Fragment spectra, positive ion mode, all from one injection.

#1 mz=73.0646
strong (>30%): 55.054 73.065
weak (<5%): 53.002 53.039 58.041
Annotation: Losses from the precursor: H2O to 55.054. C4H9O+; most likely C4H8O as [M+H]+. No structure assigned. (p = 0.95). Eluted at 882 s.
Chance of each structure for C4H8O [M+H]+: Butanone, CCC(C)=O (0.47); 2-methylpropanal, CC(C)C=O (0.11); other (0.42)

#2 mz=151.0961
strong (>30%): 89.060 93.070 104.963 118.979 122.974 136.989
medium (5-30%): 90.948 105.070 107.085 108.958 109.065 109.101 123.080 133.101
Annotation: C6H15O4+; most likely C6H14O4 as [M+H]+. No structure assigned. Much of the strong signal is not assigned to this ion. Eluted at 884 s.

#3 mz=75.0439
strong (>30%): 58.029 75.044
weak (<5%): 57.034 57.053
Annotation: C3H7O2+; most likely C3H6O2 as [M+H]+. No structure assigned. Eluted at 887 s.

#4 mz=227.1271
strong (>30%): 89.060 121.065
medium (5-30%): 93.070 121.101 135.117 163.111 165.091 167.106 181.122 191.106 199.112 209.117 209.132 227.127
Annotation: Losses from the precursor: H2O to 209.117. [M+H]+ of C12H18O4; best candidate, uncertain: 2-[2-(2-phenoxyethoxy)ethoxy]ethanol, OCCOCCOCCOc1ccccc1. (p = 0.57). Eluted at 870 s.
Chance of each structure for C12H18O4 [M+H]+: 2-[2-(2-phenoxyethoxy)ethoxy]ethanol, OCCOCCOCCOc1ccccc1 (0.57); 2-[1-(2-phenoxyethoxy)ethoxy]ethanol, CC(OCCO)OCCOc1ccccc1 (0.05); other (0.38)

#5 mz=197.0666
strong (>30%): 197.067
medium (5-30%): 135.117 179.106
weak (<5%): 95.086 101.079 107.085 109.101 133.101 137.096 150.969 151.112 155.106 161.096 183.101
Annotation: No annotation. Eluted at 872 s.

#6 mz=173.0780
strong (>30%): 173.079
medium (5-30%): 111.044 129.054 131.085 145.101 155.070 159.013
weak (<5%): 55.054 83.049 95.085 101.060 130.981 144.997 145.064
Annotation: Best ion formula, uncertain: C6H14NaO4+. The call may need more than this one scan. Eluted at 879 s.

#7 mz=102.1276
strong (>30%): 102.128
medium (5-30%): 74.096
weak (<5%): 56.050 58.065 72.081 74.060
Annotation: Losses from the precursor: C2H4 to 74.096. [M+H]+ of C6H15N, probably Triethylamine, CCN(CC)CC. (p = 0.77). Eluted at 885 s.
Chance of each structure for C6H15N [M+H]+: Triethylamine, CCN(CC)CC (0.77); other (0.23)

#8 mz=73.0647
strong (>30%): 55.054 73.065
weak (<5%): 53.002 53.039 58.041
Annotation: Losses from the precursor: H2O to 55.054. C4H9O+; most likely C4H8O as [M+H]+. No structure assigned. (p = 0.95). Eluted at 871 s.
Chance of each structure for C4H8O [M+H]+: Butanone, CCC(C)=O (0.47); 2-methylpropanal, CC(C)C=O (0.11); other (0.42)

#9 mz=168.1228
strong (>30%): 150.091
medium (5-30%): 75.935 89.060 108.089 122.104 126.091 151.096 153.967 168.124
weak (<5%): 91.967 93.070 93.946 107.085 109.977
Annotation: Best ion formula, uncertain: C6H18NO4+. Another ion of the same compound would help confirm this. Eluted at 877 s.

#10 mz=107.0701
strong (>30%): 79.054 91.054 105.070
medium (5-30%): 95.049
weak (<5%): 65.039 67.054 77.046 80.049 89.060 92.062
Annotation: Best ion formula, uncertain: C4H11O3+. Another ion of the same compound would help confirm this. Much of the strong signal is not assigned to this ion. Eluted at 884 s.

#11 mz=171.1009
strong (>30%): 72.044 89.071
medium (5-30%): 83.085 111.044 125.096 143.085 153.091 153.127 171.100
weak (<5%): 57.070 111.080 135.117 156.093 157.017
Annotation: Losses from the precursor: H2O to 153.091. C9H15O3+; most likely C9H14O3 as [M+H]+. No structure assigned. Eluted at 865 s.

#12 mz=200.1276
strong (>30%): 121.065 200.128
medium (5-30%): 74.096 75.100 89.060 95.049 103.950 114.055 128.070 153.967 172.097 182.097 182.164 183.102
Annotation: Losses from the precursor: NH3 to 183.102, C2H4 to 172.097. Best ion formula, uncertain: C10H18NO3+. (p = 0.87). Eluted at 874 s.

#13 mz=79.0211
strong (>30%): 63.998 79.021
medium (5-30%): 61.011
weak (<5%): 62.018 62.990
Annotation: Losses from the precursor: H2O to 61.011. C2H6OS, seen as [M+H]+; assigned to Dimethyl sulfoxide, C[S+](C)[O-]. (p = 0.90). Eluted at 872 s.
Chance of each structure for C2H6OS [M+H]+: Dimethyl sulfoxide, C[S+](C)[O-] (0.90); other (0.10)

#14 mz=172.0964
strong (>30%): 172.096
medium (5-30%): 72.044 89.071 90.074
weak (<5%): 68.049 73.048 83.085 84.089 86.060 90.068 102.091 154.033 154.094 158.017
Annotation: Best ion formula, uncertain: C8H14NO3+. Possibly formed in the source. Eluted at 871 s.

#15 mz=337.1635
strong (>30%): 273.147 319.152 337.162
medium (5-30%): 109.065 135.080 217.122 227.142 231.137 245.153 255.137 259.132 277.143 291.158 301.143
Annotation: Losses from the precursor: H2O to 319.152, 2 H2O to 301.143, CH2O2 to 291.158, CH2O2 + H2O to 273.147. By mass alone: 135.080 C9H11O+, 109.065 C7H9O+. Eluted at 877 s.

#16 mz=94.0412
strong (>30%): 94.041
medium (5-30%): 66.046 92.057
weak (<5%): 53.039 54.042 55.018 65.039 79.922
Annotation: Losses from the precursor: CO to 66.046. By mass alone: 65.039 C5H5+, 55.018 C3H3O+, 53.039 C4H5+. Eluted at 868 s.

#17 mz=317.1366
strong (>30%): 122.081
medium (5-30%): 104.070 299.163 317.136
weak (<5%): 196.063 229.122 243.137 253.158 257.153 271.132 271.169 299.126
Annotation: Best ion formula, uncertain: C16H22NaO5+. Another ion of the same compound would help confirm this. Much of the strong signal is not assigned to this ion. Eluted at 879 s.

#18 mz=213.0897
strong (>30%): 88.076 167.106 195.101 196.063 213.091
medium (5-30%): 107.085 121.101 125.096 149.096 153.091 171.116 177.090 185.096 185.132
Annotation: Losses from the precursor: CO to 185.096. Best ion formula, uncertain: C14H13O2+. The call may need more than this one scan. Eluted at 878 s.

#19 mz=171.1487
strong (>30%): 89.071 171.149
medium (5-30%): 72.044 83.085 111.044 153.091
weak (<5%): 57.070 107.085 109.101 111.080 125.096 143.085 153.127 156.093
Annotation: Tentatively 3-Cyclohexyl-1,1-dimethylurea, CN(C)C(=O)NC1CCCCC1 or a related isomer (C9H18N2O, [M+H]+). (p = 0.55). Eluted at 865 s.
Chance of each structure for C9H18N2O [M+H]+: 3-Cyclohexyl-1,1-dimethylurea, CN(C)C(=O)NC1CCCCC1 (0.28); other (0.72)

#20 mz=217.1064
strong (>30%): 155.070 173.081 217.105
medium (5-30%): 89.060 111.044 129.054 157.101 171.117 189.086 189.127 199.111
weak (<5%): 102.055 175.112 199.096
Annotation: Losses from the precursor: H2O to 199.096. By mass alone: 173.081 C8H13O4+, 155.070 C8H11O3+, 129.054 C6H9O3+, 111.044 C6H7O2+, 89.060 C4H9O2+. Eluted at 867 s.

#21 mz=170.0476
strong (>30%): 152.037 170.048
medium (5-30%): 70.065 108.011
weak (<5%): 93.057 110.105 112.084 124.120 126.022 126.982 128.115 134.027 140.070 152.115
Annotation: Losses from the precursor: H2O to 152.037. [M+H]+ of C4H11NO4S; best candidate, uncertain: 2-(2-hydroxyethylamino)ethanesulfonic acid, O=S(=O)(O)CCNCCO. The call may need more than this one scan. (p = 0.52). Eluted at 879 s.
Chance of each structure for C4H11NO4S [M+H]+: 2-(2-hydroxyethylamino)ethanesulfonic acid, O=S(=O)(O)CCNCCO (0.52); other (0.48)

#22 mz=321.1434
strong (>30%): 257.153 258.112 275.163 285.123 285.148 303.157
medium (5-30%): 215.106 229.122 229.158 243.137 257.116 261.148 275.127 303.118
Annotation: Losses from the precursor: 2 H2O to 285.123. Best ion formula, uncertain: C16H21N2O5+. The call may need more than this one scan. (p = 0.53). Eluted at 871 s.

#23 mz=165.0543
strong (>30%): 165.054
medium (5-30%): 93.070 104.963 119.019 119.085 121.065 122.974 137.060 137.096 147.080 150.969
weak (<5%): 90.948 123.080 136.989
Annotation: Losses from the precursor: CO to 137.060, CO2 to 121.065. Best ion formula, uncertain: C9H9O3+. Eluted at 876 s.

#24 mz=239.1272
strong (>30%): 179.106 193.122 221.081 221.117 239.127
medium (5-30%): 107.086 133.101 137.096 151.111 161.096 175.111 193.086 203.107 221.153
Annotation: Losses from the precursor: H2O to 221.117, CH2O2 to 193.122, C2H4O2 to 179.106, CH2O2 + H2O to 175.111. C13H19O4+; most likely C13H18O4 as [M+H]+. No structure assigned. (p = 0.85). Eluted at 876 s.

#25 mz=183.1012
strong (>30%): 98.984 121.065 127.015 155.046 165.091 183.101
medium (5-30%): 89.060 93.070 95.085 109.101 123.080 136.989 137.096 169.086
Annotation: Losses from the precursor: H2O to 165.091, CH2O2 to 137.096, C2H4O2 to 123.080, C2H2O3 to 109.101. C10H15O3+; most likely C10H14O3 as [M+H]+. No structure assigned. Eluted at 877 s.

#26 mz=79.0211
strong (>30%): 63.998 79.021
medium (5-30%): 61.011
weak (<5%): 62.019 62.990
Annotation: Losses from the precursor: H2O to 61.011. C2H6OS, seen as [M+H]+; assigned to Dimethyl sulfoxide, C[S+](C)[O-]. (p = 0.90). Eluted at 882 s.
Chance of each structure for C2H6OS [M+H]+: Dimethyl sulfoxide, C[S+](C)[O-] (0.90); other (0.10)

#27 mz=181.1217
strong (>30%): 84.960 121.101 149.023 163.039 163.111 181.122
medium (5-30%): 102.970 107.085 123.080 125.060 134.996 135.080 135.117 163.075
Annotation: Losses from the precursor: H2O to 163.111, CH2O2 to 135.117, C2H6O to 135.080, C2H4O2 to 121.101. C11H17O2+; most likely C11H16O2 as [M+H]+. No structure assigned. Eluted at 878 s.

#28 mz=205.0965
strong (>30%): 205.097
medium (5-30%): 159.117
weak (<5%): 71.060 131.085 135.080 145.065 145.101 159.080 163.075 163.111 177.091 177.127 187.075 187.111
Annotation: C11H13N2O2+; most likely C11H12N2O2 as [M+H]+. No structure assigned. Eluted at 878 s.

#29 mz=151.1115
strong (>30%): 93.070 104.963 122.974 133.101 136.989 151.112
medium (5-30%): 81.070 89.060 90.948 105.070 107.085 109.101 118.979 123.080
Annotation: Losses from the precursor: H2O to 133.101, C2H2O to 109.101, C2H6O to 105.070. Best ion formula, uncertain: C10H15O+. Eluted at 872 s.

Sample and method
Acquired on: Q Exactive HF
Study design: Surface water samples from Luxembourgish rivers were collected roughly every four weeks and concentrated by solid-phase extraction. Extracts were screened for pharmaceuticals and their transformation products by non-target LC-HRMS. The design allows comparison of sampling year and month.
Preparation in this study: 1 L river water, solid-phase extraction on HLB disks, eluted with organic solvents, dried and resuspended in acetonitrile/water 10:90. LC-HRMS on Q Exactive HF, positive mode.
Setting: river, Luxembourg monitoring
Extract: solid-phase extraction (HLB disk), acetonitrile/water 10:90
Material: river surface water
Method: LC-HRMS Q Exactive HF, positive mode
Dataset: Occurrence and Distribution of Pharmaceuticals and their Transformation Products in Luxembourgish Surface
